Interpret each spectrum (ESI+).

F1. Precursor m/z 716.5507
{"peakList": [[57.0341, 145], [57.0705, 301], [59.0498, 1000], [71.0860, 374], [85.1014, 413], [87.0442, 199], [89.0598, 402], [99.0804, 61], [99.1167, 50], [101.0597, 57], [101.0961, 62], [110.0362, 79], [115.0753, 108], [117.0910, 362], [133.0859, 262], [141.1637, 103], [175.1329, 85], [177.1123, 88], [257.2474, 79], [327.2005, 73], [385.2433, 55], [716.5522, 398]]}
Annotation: C36H78NO12+; most likely C36H74O12 as [M+NH4]+. No structure assigned. It comes off at 15.0 min. Collision energy 30.
Peak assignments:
- 57.0341 = C3H5O+
- 57.0705 = C4H9+
- 59.0498 = C3H7O+
- 71.0860 = C5H11+
- 85.1014 = C6H13+
- 87.0442 = C4H7O2+
- 89.0598 = C4H9O2+
- 99.0804 = C6H11O+
- 99.1167 = C7H15+
- 101.0597 = C5H9O2+
- 101.0961 = C6H13O+
- 115.0753 = C6H11O2+
- 117.0910 = C6H13O2+
- 141.1637 = C10H21+
- 175.1329 = C9H19O3+
- 177.1123 = C8H17O4+
- 257.2474 = C16H33O2+
- 327.2005 = C14H31O8+
- 385.2433 = C17H37O9+
- 716.5522 = C36H78NO12+ (precursor)
Chance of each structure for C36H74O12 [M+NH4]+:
- CCCCCCCCCCOCC(C)OCC(C)OCC(C)OCC(C)OCCOCCOCCOCCOCCOCCOCCO (in silico), p=16%
- not listed, p=84%

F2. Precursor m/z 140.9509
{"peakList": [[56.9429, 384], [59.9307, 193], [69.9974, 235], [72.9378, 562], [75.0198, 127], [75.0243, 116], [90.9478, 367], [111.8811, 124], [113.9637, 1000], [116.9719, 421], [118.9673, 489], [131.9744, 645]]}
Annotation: Likely inorganic or metal-containing ion. The spectrum may be mixed. It comes off at 18.2 min. Collision energy 30.

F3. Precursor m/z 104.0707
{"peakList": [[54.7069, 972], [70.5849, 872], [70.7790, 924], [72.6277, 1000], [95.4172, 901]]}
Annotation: Tentative composition C4H10NO2+. This ion alone may not settle the call. Much of the strong signal is not assigned to this ion. It comes off at 18.1 min. Collision energy 30.

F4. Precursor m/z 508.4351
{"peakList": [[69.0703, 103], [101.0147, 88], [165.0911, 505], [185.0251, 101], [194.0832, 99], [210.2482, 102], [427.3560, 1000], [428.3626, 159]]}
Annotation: Tentative composition C31H58NO4+. It comes off at 15.3 min. Collision energy 30.
Peak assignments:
- 69.0703 = C5H9+
- 165.0911 = C10H13O2+
- 427.3560 = C29H47O2+

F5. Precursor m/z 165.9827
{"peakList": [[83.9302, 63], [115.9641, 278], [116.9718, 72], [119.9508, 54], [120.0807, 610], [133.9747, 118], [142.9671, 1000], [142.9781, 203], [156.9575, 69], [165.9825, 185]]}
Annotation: Likely inorganic or metal-containing ion. The spectrum may be mixed. It comes off at 18.2 min. Collision energy 30.

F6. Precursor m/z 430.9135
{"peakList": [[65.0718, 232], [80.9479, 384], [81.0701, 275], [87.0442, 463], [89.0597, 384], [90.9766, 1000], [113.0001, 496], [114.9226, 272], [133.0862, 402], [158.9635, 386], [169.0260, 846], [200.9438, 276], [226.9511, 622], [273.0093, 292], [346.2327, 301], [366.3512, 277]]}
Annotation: Fragments with one fitting formula: 89.0597 C4H9O2+, 87.0442 C4H7O2+, 81.0701 C6H9+. It comes off at 18.1 min. Collision energy 30.

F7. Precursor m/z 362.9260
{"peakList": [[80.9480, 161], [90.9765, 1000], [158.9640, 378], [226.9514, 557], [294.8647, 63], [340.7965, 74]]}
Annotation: Likely inorganic or metal-containing ion. It comes off at 18.1 min. Collision energy 30.

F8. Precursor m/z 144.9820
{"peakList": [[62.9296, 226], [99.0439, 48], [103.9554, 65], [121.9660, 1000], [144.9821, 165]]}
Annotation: Likely inorganic or metal-containing ion. It comes off at 18.1 min. Collision energy 30.

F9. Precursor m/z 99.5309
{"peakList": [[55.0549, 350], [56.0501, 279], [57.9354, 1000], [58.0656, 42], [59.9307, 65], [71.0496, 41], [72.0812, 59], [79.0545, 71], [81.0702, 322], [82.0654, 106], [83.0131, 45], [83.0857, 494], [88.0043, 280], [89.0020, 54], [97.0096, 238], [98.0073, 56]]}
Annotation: No annotation. The spectrum may be mixed. It comes off at 18.2 min. Collision energy 30.

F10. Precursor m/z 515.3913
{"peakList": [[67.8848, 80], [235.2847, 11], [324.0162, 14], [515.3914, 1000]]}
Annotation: Composition C27H56NaO7+; not identified further. This ion alone may not settle the call. It comes off at 15.5 min. Collision energy 30.

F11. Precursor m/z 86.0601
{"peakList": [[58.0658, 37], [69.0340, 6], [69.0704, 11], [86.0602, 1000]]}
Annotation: C4H8NO+; most likely C4H7NO as [M+H]+. No structure assigned. It comes off at 18.0 min. Collision energy 30.
Peak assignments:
- 58.0658 = C3H8N+
- 69.0340 = C4H5O+
- 86.0602 = C4H8NO+ (precursor)
Chance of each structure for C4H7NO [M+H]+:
- 2-Pyrrolidinone, OC1=NCCC1, p=14%
- not listed, p=86%

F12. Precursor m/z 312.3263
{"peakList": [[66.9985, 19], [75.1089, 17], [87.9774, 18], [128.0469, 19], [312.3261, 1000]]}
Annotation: Tentative composition C20H42NO+. This scan alone may not settle the call. It comes off at 16.9 min. Collision energy 30.

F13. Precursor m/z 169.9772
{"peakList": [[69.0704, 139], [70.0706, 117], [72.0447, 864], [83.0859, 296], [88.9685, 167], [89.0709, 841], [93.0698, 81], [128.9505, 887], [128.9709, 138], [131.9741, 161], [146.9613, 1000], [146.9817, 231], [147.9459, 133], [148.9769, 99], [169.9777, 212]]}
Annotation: Likely inorganic or metal-containing ion. This scan alone may not settle the call. It comes off at 18.2 min. Collision energy 30.

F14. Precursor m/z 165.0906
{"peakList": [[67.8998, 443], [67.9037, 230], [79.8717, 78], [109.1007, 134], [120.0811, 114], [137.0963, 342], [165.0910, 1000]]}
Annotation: Neutral losses: CO to 137.0963. Fragments with one fitting formula: 137.0963 C9H13O+, 120.0811 C8H10N+, 109.1007 C8H13+. It comes off at 15.3 min. Collision energy 30.

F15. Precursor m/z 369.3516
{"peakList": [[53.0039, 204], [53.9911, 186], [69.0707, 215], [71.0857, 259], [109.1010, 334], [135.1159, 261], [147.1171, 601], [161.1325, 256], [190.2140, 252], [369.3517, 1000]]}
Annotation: Tentative composition C27H45+. It comes off at 17.5 min. Collision energy 30.
Peak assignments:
- 69.0707 = C5H9+
- 71.0857 = C5H11+
- 109.1010 = C8H13+
- 135.1159 = C10H15+
- 147.1171 = C11H15+
- 161.1325 = C12H17+
- 369.3517 = C27H45+ (precursor)

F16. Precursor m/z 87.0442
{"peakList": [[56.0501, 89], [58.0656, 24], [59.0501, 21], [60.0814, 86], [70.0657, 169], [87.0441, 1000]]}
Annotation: Neutral losses: CO to 59.0501. It comes off at 18.1 min. Collision energy 30.

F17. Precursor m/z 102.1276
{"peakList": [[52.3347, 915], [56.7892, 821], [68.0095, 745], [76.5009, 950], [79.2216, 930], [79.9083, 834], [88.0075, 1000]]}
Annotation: Composition C6H16N+; not identified further. Much of the strong signal is not assigned to this ion. It comes off at 18.0 min. Collision energy 30.

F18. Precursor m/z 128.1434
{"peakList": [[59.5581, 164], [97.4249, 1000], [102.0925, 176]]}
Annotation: Composition C8H18N+; not identified further. This scan alone may not settle the call. Much of the strong signal is not assigned to this ion. It comes off at 17.2 min. Collision energy 30.

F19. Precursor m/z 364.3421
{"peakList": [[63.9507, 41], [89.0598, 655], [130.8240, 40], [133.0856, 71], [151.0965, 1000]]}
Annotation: Tentatively 2-[2-(2-tetradecoxyethoxy)ethoxy]ethanol, CCCCCCCCCCCCCCOCCOCCOCCO or a related isomer (C20H42O4, [M+NH4]+). Likely class: Organooxygen compounds. It comes off at 15.2 min. Collision energy 30.
Peak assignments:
- 151.0965 = C6H15O4+
Chance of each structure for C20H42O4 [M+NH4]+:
- 2-[2-(2-tetradecoxyethoxy)ethoxy]ethanol, CCCCCCCCCCCCCCOCCOCCOCCO, p=58%
- not listed, p=42%

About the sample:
Acquired on: Thermo Scientific Q Exactive Plus
